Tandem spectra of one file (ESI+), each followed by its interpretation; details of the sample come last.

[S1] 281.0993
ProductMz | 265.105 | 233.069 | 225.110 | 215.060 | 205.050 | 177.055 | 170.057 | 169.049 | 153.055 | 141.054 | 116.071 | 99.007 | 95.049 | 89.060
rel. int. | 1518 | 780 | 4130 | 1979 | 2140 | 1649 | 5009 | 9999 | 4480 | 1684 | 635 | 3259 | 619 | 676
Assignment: Best ion formula, uncertain: C12H18NaO6+. Estimated probability 0.51. Elutes at 1.0 min.
Fragment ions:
- 89.060 C4H9O2+
- 95.049 C6H7O+
- 99.007 C4H3O3+
- 141.054 C7H9O3+
- 153.055 C8H9O3+
- 169.049 C8H9O4+
- 170.057 C8H10O4+•
- 177.055 C10H9O3+
- 225.110 C10H18NaO4+

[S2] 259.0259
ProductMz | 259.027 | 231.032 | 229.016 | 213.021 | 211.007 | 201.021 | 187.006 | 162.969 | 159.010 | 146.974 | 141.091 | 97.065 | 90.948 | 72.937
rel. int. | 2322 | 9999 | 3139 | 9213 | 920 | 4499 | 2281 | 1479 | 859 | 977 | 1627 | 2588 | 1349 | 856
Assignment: Reads as iron adduct ion (FeC9H15O5+). Estimated probability 0.85. Elutes at 1.0 min.

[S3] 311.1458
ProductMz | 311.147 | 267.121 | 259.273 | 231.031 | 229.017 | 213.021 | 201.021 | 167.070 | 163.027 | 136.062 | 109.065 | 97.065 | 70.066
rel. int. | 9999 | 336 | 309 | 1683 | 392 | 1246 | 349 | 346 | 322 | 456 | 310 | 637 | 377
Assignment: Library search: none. No confident formula. Low-mass fragments fit 136.062 C5H6N5+, 97.065 C6H9O+, 70.066 C4H8N+. Often a marker: 136.062 (protonated adenine), 70.066 (proline immonium); isomers are possible. Elutes at 1.0 min.

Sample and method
Mass spectrometer: Q Exactive
Study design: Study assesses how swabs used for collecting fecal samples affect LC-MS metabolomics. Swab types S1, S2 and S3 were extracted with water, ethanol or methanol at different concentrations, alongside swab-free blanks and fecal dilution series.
Run type: blank
Method: C18 RP-UHPLC Q Exactive positive
Study: Mass Spectrometric Assessment of Swabs Used for Sample Collection
